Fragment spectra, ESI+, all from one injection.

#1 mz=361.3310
m=82.898 h=2
m=83.087 h=3
m=85.102 h=20 = C6H13+
m=89.060 h=41
m=97.102 h=6 = C7H13+
m=103.076 h=100 = C5H11O2+
m=133.086 h=14
m=147.102 h=3
m=165.112 h=15 = C7H17O4+ (loss of C14H28)
m=259.126 h=3
-> Likely formula C21H44O4 ([M+H]+, ion C21H45O4+). It comes off at 702 s.
Ranked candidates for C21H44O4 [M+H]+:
  1-[2-[2-(2-methoxyethoxy)ethoxy]ethoxy]tetradecane, CCCCCCCCCCCCCCOCCOCCOCCOC, p=0.46
  none of these, p=0.54

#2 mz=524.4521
m=83.086 h=5 = C6H11+
m=85.102 h=16 = C6H13+
m=87.045 h=3
m=89.060 h=100
m=97.102 h=6 = C7H13+
m=99.117 h=1
m=107.071 h=2
m=111.117 h=4
m=117.091 h=3
m=133.086 h=49
m=177.112 h=13
m=195.123 h=2
m=239.149 h=2
m=283.175 h=11 = C12H27O7+
m=313.310 h=5
m=357.336 h=2
m=463.400 h=1
m=507.426 h=15 = C28H59O7+ (loss of NH3)
-> Tentatively CCCCCCCCCCCCCCCCOCCOCCOCCOCCOCCOCCO or a related isomer (C28H58O7, [M+NH4]+). Likely class: Organooxygen compounds. It comes off at 703 s.
Ranked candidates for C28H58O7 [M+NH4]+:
  CCCCCCCCCCCCCCCCOCCOCCOCCOCCOCCOCCO, p=0.57
  none of these, p=0.43

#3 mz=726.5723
m=81.071 h=12 = C6H9+
m=83.086 h=21 = C6H11+
m=85.102 h=3
m=87.045 h=9 = C4H7O2+
m=89.060 h=100
m=95.086 h=13 = C7H11+
m=97.102 h=26 = C7H13+
m=109.101 h=7 = C8H13+
m=111.117 h=11 = C8H15+
m=117.091 h=7 = C6H13O2+
m=123.117 h=4 = C9H15+
m=125.133 h=3
m=133.086 h=58
m=177.112 h=14
m=221.139 h=2
m=339.327 h=2
m=709.548 h=2
m=726.573 h=2 = precursor
-> Tentatively CCCCCCCCC=CCCCCCCCCOCCOCCOCCOCCOCCOCCOCCOCCOCCOCCO or a related isomer (C38H76O11, [M+NH4]+). It comes off at 703 s.
Ranked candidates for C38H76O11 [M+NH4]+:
  CCCCCCCCC=CCCCCCCCCOCCOCCOCCOCCOCCOCCOCCOCCOCCOCCO, p=0.61
  none of these, p=0.39

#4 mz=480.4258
m=83.086 h=4 = C6H11+
m=85.102 h=16 = C6H13+
m=87.045 h=2
m=89.060 h=100
m=97.102 h=6 = C7H13+
m=99.117 h=2
m=107.071 h=2
m=111.117 h=4
m=117.091 h=2
m=133.086 h=58
m=151.096 h=5 = C6H15O4+
m=177.112 h=11
m=195.123 h=3
m=239.149 h=22 = C10H23O6+
m=313.310 h=4
m=357.336 h=2
m=419.373 h=2
m=463.399 h=26 = C26H55O6+ (loss of NH3)
-> Tentatively 2-[2-[2-[2-(2-hexadecoxyethoxy)ethoxy]ethoxy]ethoxy]ethanol, CCCCCCCCCCCCCCCCOCCOCCOCCOCCOCCO or a related isomer (C26H54O6, [M+NH4]+). Likely class: Organooxygen compounds. It comes off at 704 s.
Ranked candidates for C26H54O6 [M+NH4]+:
  2-[2-[2-[2-(2-hexadecoxyethoxy)ethoxy]ethoxy]ethoxy]ethanol, CCCCCCCCCCCCCCCCOCCOCCOCCOCCOCCO, p=0.69
  none of these, p=0.31

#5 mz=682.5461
m=81.070 h=9 = C6H9+
m=83.086 h=21 = C6H11+
m=85.102 h=4 = C6H13+
m=87.045 h=7 = C4H7O2+
m=89.060 h=100
m=95.086 h=12 = C7H11+
m=97.102 h=24 = C7H13+
m=109.102 h=7 = C8H13+
m=111.117 h=10 = C8H15+
m=117.091 h=6 = C6H13O2+
m=123.117 h=4 = C9H15+
m=125.133 h=4
m=131.070 h=3
m=133.086 h=55
m=177.112 h=13
m=339.327 h=3
m=415.252 h=2
m=665.519 h=4
-> Tentatively CCCCCCCCC=CCCCCCCCCOCCOCCOCCOCCOCCOCCOCCOCCOCCO or a related isomer (C36H72O10, [M+NH4]+). Likely class: Organooxygen compounds. It comes off at 704 s.
Ranked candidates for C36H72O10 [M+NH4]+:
  CCCCCCCCC=CCCCCCCCCOCCOCCOCCOCCOCCOCCOCCOCCOCCO, p=0.60
  none of these, p=0.40

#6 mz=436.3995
m=83.086 h=3
m=85.102 h=16 = C6H13+
m=87.045 h=1
m=89.060 h=100
m=97.102 h=4 = C7H13+
m=99.117 h=1
m=107.071 h=6 = C4H11O3+
m=111.117 h=2
m=133.086 h=41
m=151.096 h=6 = C6H15O4+
m=177.112 h=9
m=195.123 h=31 = C8H19O5+
m=313.310 h=2
m=419.373 h=28 = C24H51O5+ (loss of NH3)
-> Likely 2-[2-[2-(2-hexadecoxyethoxy)ethoxy]ethoxy]ethanol, CCCCCCCCCCCCCCCCOCCOCCOCCOCCO or a close isomer (C24H50O5, [M+NH4]+). Likely class: Organooxygen compounds. It comes off at 705 s.
Ranked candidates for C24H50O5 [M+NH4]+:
  2-[2-[2-(2-hexadecoxyethoxy)ethoxy]ethoxy]ethanol, CCCCCCCCCCCCCCCCOCCOCCOCCOCCO, p=0.73
  none of these, p=0.27

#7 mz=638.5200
m=81.070 h=10 = C6H9+
m=83.086 h=21 = C6H11+
m=85.102 h=5 = C6H13+
m=87.045 h=6 = C4H7O2+
m=89.060 h=100
m=95.086 h=12 = C7H11+
m=97.102 h=26 = C7H13+
m=109.101 h=7 = C8H13+
m=111.117 h=13 = C8H15+
m=117.091 h=5 = C6H13O2+
m=123.117 h=4 = C9H15+
m=125.133 h=4 = C9H17+
m=133.086 h=62
m=177.112 h=17
m=221.138 h=3
m=339.326 h=3
m=371.227 h=5 = C16H35O9+
m=621.492 h=8
-> Tentatively CCCCCCCCC=CCCCCCCCCOCCOCCOCCOCCOCCOCCOCCOCCO or a related isomer (C34H68O9, [M+NH4]+). Likely class: Organooxygen compounds. It comes off at 705 s.
Ranked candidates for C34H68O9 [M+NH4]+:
  CCCCCCCCC=CCCCCCCCCOCCOCCOCCOCCOCCOCCOCCOCCO, p=0.52
  CCCCCCCCC=CCCCCCCCCC(O)COCCOCCOCCOCCOCCOCCOCCO, p=0.06
  none of these, p=0.42

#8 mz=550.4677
m=81.071 h=9 = C6H9+
m=83.086 h=20 = C6H11+
m=85.102 h=4 = C6H13+
m=87.045 h=3
m=89.060 h=100
m=95.086 h=11 = C7H11+
m=97.102 h=24 = C7H13+
m=109.102 h=7 = C8H13+
m=111.117 h=13 = C8H15+
m=117.091 h=2
m=123.117 h=4 = C9H15+
m=125.133 h=3
m=133.086 h=56
m=177.112 h=15
m=195.123 h=3
m=283.175 h=12 = C12H27O7+
m=339.327 h=3
m=533.441 h=11 = C30H61O7+ (loss of NH3)
-> Tentatively CCCCCCCCC=CCCCCCCCCOCCOCCOCCOCCOCCOCCO or a related isomer (C30H60O7, [M+NH4]+). Likely class: Organooxygen compounds. It comes off at 707 s.
Ranked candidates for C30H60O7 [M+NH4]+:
  CCCCCCCCC=CCCCCCCCCOCCOCCOCCOCCOCCOCCO, p=0.57
  none of these, p=0.43

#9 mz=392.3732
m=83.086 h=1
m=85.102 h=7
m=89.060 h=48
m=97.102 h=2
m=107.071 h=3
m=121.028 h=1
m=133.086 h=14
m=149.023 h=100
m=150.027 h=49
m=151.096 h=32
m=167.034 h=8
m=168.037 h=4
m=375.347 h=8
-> Ion formula probably C22H50NO4+. It comes off at 707 s.

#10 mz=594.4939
m=81.071 h=10 = C6H9+
m=83.086 h=19 = C6H11+
m=85.102 h=4
m=87.045 h=5 = C4H7O2+
m=89.060 h=100
m=95.086 h=12 = C7H11+
m=97.102 h=26 = C7H13+
m=109.102 h=8 = C8H13+
m=111.117 h=14 = C8H15+
m=117.091 h=4 = C6H13O2+
m=123.117 h=5 = C9H15+
m=125.133 h=4
m=133.086 h=64
m=177.112 h=18
m=239.149 h=3
m=327.201 h=10 = C14H31O8+
m=339.326 h=4
m=577.467 h=10
-> Tentatively CCCCCCCCC=CCCCCCCCCOCCOCCOCCOCCOCCOCCOCCO or a related isomer (C32H64O8, [M+NH4]+). Likely class: Organooxygen compounds. It comes off at 708 s.
Ranked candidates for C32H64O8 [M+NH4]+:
  CCCCCCCCC=CCCCCCCCCOCCOCCOCCOCCOCCOCCOCCO, p=0.56
  none of these, p=0.44

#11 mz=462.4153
m=81.071 h=7 = C6H9+
m=83.086 h=19 = C6H11+
m=85.102 h=4
m=87.045 h=2
m=89.060 h=100
m=95.086 h=8 = C7H11+
m=97.102 h=23 = C7H13+
m=107.071 h=6 = C4H11O3+
m=109.102 h=5 = C8H13+
m=111.117 h=12 = C8H15+
m=123.117 h=2
m=125.133 h=4 = C9H17+
m=133.086 h=49
m=151.097 h=8 = C6H15O4+
m=177.112 h=10
m=195.123 h=46 = C8H19O5+
m=339.325 h=1
m=445.389 h=24 = C26H53O5+ (loss of NH3)
-> Tentatively 2-[2-[2-(2-octadec-9-enoxyethoxy)ethoxy]ethoxy]ethanol, CCCCCCCCC=CCCCCCCCCOCCOCCOCCOCCO or a related isomer (C26H52O5, [M+NH4]+). Likely class: Organooxygen compounds. It comes off at 708 s.
Ranked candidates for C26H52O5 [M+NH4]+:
  2-[2-[2-(2-octadec-9-enoxyethoxy)ethoxy]ethoxy]ethanol, CCCCCCCCC=CCCCCCCCCOCCOCCOCCOCCO, p=0.63
  none of these, p=0.37

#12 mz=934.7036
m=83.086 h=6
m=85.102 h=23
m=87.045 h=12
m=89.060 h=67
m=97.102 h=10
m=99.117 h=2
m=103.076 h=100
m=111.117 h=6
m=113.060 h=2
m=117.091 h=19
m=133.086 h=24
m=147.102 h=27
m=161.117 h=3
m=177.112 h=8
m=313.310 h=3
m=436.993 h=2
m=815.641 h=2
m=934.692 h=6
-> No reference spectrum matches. No confident formula. By mass alone: 147.102 C7H15O3+, 133.086 C6H13O3+, 117.091 C6H13O2+, 111.117 C8H15+, 103.076 C5H11O2+, 97.102 C7H13+, 89.060 C4H9O2+, 87.045 C4H7O2+, 85.102 C6H13+, 83.086 C6H11+. Commonly read as 133.086 (polyethylene glycol unit), 89.060 (polyethylene glycol unit), though other structures fit. It comes off at 713 s.

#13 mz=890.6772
m=83.086 h=8 = C6H11+
m=85.102 h=25 = C6H13+
m=87.045 h=9 = C4H7O2+
m=89.060 h=66 = C4H9O2+
m=97.102 h=10 = C7H13+
m=99.117 h=2
m=103.076 h=100 = C5H11O2+
m=111.117 h=5 = C8H15+
m=117.091 h=15 = C6H13O2+
m=133.086 h=25 = C6H13O3+
m=147.102 h=30 = C7H15O3+
m=161.118 h=2
m=175.096 h=2
m=177.112 h=7 = C8H17O4+
m=273.981 h=2
m=313.310 h=4
m=357.336 h=2
m=890.677 h=8 = precursor
-> Likely formula C45H92O15 ([M+NH4]+, ion C45H96NO15+). Likely class: Organooxygen compounds. It comes off at 715 s.
Ranked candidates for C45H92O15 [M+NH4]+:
  CCCCCCCCCCCCCCCCCOCCOCCOCCOCCOCCOCCOCCOCCOCCOCCOCCOCCOCCOCCO, p=0.15
  CCCCCCCCCCCCCCCCOCCOCCOCCOCCOCCOCCOCCOCCOCCOCCOCCOCCOCCOCCOC (in silico), p=0.10
  none of these, p=0.75

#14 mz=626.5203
m=83.086 h=7 = C6H11+
m=85.102 h=23 = C6H13+
m=87.045 h=4 = C4H7O2+
m=89.060 h=56
m=97.102 h=10 = C7H13+
m=99.117 h=2
m=103.076 h=100 = C5H11O2+
m=111.117 h=5 = C8H15+
m=117.091 h=10 = C6H13O2+
m=125.133 h=2
m=133.086 h=19
m=147.102 h=31 = C7H15O3+
m=177.112 h=7
m=313.310 h=5
m=357.336 h=3
m=385.242 h=4
m=609.495 h=2
m=626.520 h=25 = precursor
-> Likely formula C33H68O9 ([M+NH4]+, ion C33H72NO9+). Likely class: Organooxygen compounds. It comes off at 721 s.
Ranked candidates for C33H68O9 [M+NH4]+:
  CCCCCCCCCCCCCCCCOCCOCCOCCOCCOCCOCCOCCOCCOC, p=0.30
  none of these, p=0.70

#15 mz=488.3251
m=83.086 h=3
m=85.102 h=15 = C6H13+
m=87.045 h=1
m=89.060 h=100 = C4H9O2+
m=97.102 h=3
m=99.117 h=1
m=107.071 h=4 = C4H11O3+
m=111.117 h=2
m=117.091 h=1
m=133.086 h=46 = C6H13O3+
m=151.096 h=7 = C6H15O4+
m=177.112 h=12 = C8H17O4+
m=195.123 h=45 = C8H19O5+
m=241.253 h=1
m=285.278 h=4
m=347.315 h=1
m=391.342 h=99 = C22H47O5+ (loss of H3NO3S)
-> Likely CCCCCCCCCCCCCCOCCOCCOCCOCCOS(=O)(=O)O or a close isomer (C22H46O8S, [M+NH4]+). Likely class: Organic sulfuric acids and derivatives. It comes off at 723 s.
Ranked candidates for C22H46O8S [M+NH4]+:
  CCCCCCCCCCCCCCOCCOCCOCCOCCOS(=O)(=O)O, p=0.74
  none of these, p=0.26

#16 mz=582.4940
m=83.086 h=7 = C6H11+
m=85.102 h=22 = C6H13+
m=87.045 h=3
m=89.060 h=53
m=97.102 h=9 = C7H13+
m=99.117 h=2
m=103.076 h=100 = C5H11O2+
m=111.117 h=5 = C8H15+
m=117.091 h=7 = C6H13O2+
m=133.086 h=18
m=147.102 h=33 = C7H15O3+
m=177.112 h=6
m=269.283 h=2
m=313.310 h=6 = C20H41O2+
m=341.217 h=7 = C15H33O8+
m=357.337 h=2
m=565.467 h=2
m=582.494 h=22 = precursor
-> Tentatively CCCCCCCCCCCCCCCCOCCOCCOCCOCCOCCOCCOCCOC or a related isomer (C31H64O8, [M+NH4]+). Likely class: Organooxygen compounds. It comes off at 724 s.
Ranked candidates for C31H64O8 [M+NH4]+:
  CCCCCCCCCCCCCCCCOCCOCCOCCOCCOCCOCCOCCOC, p=0.30
  none of these, p=0.70

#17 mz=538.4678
m=83.086 h=5 = C6H11+
m=85.102 h=21 = C6H13+
m=87.045 h=2
m=89.060 h=49
m=97.102 h=8 = C7H13+
m=103.076 h=100 = C5H11O2+
m=111.117 h=5 = C8H15+
m=117.091 h=5 = C6H13O2+
m=133.086 h=19
m=147.102 h=31 = C7H15O3+
m=177.112 h=7
m=297.191 h=12 = C13H29O7+
m=313.310 h=5
m=357.336 h=3
m=413.323 h=3
m=458.354 h=10
m=521.441 h=4
m=538.468 h=18 = precursor
-> Ion formula probably C29H64NO7+. It comes off at 726 s.

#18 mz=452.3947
m=83.086 h=3
m=85.102 h=16 = C6H13+
m=87.044 h=3
m=89.060 h=100
m=97.102 h=3
m=107.071 h=2
m=111.117 h=2
m=117.091 h=2
m=133.086 h=43
m=151.097 h=4
m=177.112 h=10
m=195.122 h=4
m=221.138 h=2
m=239.149 h=17 = C10H23O6+
m=248.001 h=2
m=285.279 h=4
m=329.306 h=3
m=435.368 h=23 = C24H51O6+ (loss of NH3)
-> Tentatively CCCCCCCCCCCCCCOCCOCCOCCOCCOCCO or a related isomer (C24H50O6, [M+NH4]+). It comes off at 727 s.
Ranked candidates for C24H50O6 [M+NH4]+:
  CCCCCCCCCCCCCCOCCOCCOCCOCCOCCO, p=0.42
  none of these, p=0.58

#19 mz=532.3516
m=83.086 h=4
m=85.102 h=15 = C6H13+
m=89.060 h=100 = C4H9O2+
m=97.102 h=5 = C7H13+
m=107.071 h=2
m=111.117 h=3
m=117.091 h=2
m=133.086 h=57 = C6H13O3+
m=145.101 h=4
m=151.096 h=4 = C6H15O4+
m=177.112 h=9 = C8H17O4+
m=195.123 h=3
m=221.138 h=2
m=239.149 h=24 = C10H23O6+
m=285.279 h=5 = C18H37O2+
m=329.306 h=2
m=391.342 h=2
m=435.368 h=74 = C24H51O6+ (loss of H3NO3S)
-> Tentatively CCCCCCCCCCCCCCOCCOCCOCCOCCOCCOS(=O)(=O)O or a related isomer (C24H50O9S, [M+NH4]+). Likely class: Organic sulfuric acids and derivatives. It comes off at 727 s.
Ranked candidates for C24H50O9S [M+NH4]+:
  CCCCCCCCCCCCCCOCCOCCOCCOCCOCCOS(=O)(=O)O, p=0.58
  none of these, p=0.42

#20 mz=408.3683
m=82.988 h=2
m=83.086 h=4
m=83.972 h=3
m=85.102 h=15 = C6H13+
m=87.045 h=3
m=89.060 h=100
m=97.102 h=4
m=107.071 h=5 = C4H11O3+
m=110.044 h=2
m=133.086 h=45
m=151.096 h=5 = C6H15O4+
m=177.112 h=12
m=195.123 h=34 = C8H19O5+
m=225.241 h=2
m=285.278 h=2
m=367.188 h=8
m=390.371 h=3
m=391.341 h=42
-> Tentatively 2-[2-[2-(2-tetradecoxyethoxy)ethoxy]ethoxy]ethanol, CCCCCCCCCCCCCCOCCOCCOCCOCCO or a related isomer (C22H46O5, [M+NH4]+). Likely class: Organooxygen compounds. It comes off at 728 s.
Ranked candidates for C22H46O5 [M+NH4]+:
  2-[2-[2-(2-tetradecoxyethoxy)ethoxy]ethoxy]ethanol, CCCCCCCCCCCCCCOCCOCCOCCOCCO, p=0.39
  none of these, p=0.61

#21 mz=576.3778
m=83.086 h=3
m=85.102 h=14 = C6H13+
m=89.060 h=100 = C4H9O2+
m=97.102 h=5 = C7H13+
m=99.117 h=2
m=111.117 h=2
m=117.091 h=4
m=133.086 h=56 = C6H13O3+
m=177.112 h=14 = C8H17O4+
m=195.123 h=2
m=239.148 h=2
m=283.175 h=17
m=285.278 h=10
m=329.306 h=3
m=435.368 h=2
m=479.394 h=56 = C26H55O7+ (loss of H3NO3S)
m=496.421 h=7
m=576.380 h=5 = precursor
-> Tentatively CCCCCCCCCCCCCCOCCOCCOCCOCCOCCOCCOS(=O)(=O)O or a related isomer (C26H54O10S, [M+NH4]+). Likely class: Organic sulfuric acids and derivatives. It comes off at 731 s.
Ranked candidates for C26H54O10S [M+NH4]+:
  CCCCCCCCCCCCCCOCCOCCOCCOCCOCCOCCOS(=O)(=O)O, p=0.54
  none of these, p=0.46

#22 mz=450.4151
m=83.086 h=4
m=85.102 h=19 = C6H13+
m=87.045 h=9 = C4H7O2+
m=89.060 h=47
m=97.102 h=5 = C7H13+
m=99.117 h=2
m=103.076 h=100 = C5H11O2+
m=111.117 h=3
m=121.086 h=2
m=133.086 h=18
m=147.102 h=15 = C7H15O3+
m=165.112 h=3
m=177.112 h=3
m=209.138 h=29 = C9H21O5+
m=313.310 h=3
m=370.301 h=4
m=433.389 h=5 = C25H53O5+ (loss of NH3)
m=450.421 h=2 = precursor
-> Tentatively 1-[2-[2-[2-(2-methoxyethoxy)ethoxy]ethoxy]ethoxy]hexadecane, CCCCCCCCCCCCCCCCOCCOCCOCCOCCOC or a related isomer (C25H52O5, [M+NH4]+). Likely class: Organooxygen compounds. It comes off at 731 s.
Ranked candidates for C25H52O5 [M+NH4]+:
  1-[2-[2-[2-(2-methoxyethoxy)ethoxy]ethoxy]ethoxy]hexadecane, CCCCCCCCCCCCCCCCOCCOCCOCCOCCOC, p=0.54
  none of these, p=0.46

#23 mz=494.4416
m=83.086 h=6 = C6H11+
m=85.102 h=22 = C6H13+
m=87.045 h=11 = C4H7O2+
m=89.060 h=51
m=97.102 h=8 = C7H13+
m=99.117 h=2
m=103.076 h=100 = C5H11O2+
m=111.117 h=4 = C8H15+
m=117.091 h=4
m=133.086 h=23
m=147.102 h=31 = C7H15O3+
m=177.112 h=7
m=253.165 h=20 = C11H25O6+
m=313.309 h=5
m=357.337 h=2
m=414.327 h=17
m=477.415 h=4 = C27H57O6+ (loss of NH3)
m=494.443 h=8 = precursor
-> Ion formula probably C27H60NO6+. It comes off at 734 s.

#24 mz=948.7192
m=83.086 h=5 = C6H11+
m=85.102 h=15 = C6H13+
m=87.045 h=18 = C4H7O2+
m=89.060 h=100 = C4H9O2+
m=97.102 h=7 = C7H13+
m=111.117 h=4
m=113.133 h=1
m=117.091 h=11 = C6H13O2+
m=125.133 h=2
m=131.070 h=5 = C6H11O3+
m=133.086 h=45 = C6H13O3+
m=135.102 h=2
m=161.118 h=2
m=175.097 h=2
m=177.112 h=12 = C8H17O4+
m=221.139 h=1
m=341.342 h=2
m=447.341 h=1
-> Likely formula C48H98O16 ([M+NH4]+, ion C48H102NO16+). It comes off at 735 s.
Ranked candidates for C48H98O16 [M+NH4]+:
  CCCCCCCCCCCCCCCCCCOCCOCCOCCOCCOCCOCCOCCOCCOCCOCCOCCOCCOCCOCCOCCO, p=0.48
  none of these, p=0.52

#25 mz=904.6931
m=83.086 h=5 = C6H11+
m=85.102 h=14 = C6H13+
m=87.045 h=15 = C4H7O2+
m=89.060 h=100 = C4H9O2+
m=97.102 h=8 = C7H13+
m=99.117 h=2
m=107.071 h=1
m=111.117 h=4
m=117.091 h=11 = C6H13O2+
m=125.133 h=2
m=131.071 h=3
m=133.086 h=48 = C6H13O3+
m=161.118 h=2
m=175.097 h=3
m=177.112 h=14 = C8H17O4+
m=221.139 h=3
m=283.174 h=1
m=341.343 h=2
-> Likely formula C46H94O15 ([M+NH4]+, ion C46H98NO15+). Likely class: Organooxygen compounds. It comes off at 735 s.
Ranked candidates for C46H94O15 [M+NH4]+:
  CCCCCCCCCCCCCCCCCCOCCOCCOCCOCCOCCOCCOCCOCCOCCOCCOCCOCCOCCOCCO, p=0.48
  none of these, p=0.52

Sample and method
Source given for the study: environmental samples
Instrument: Q Exactive
Preparation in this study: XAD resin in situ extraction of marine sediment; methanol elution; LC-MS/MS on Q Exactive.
Material: marine sediment
Extract: XAD resin in situ extraction
Data set: LC-MS/MS of XAD in situ extraction of marine sediment
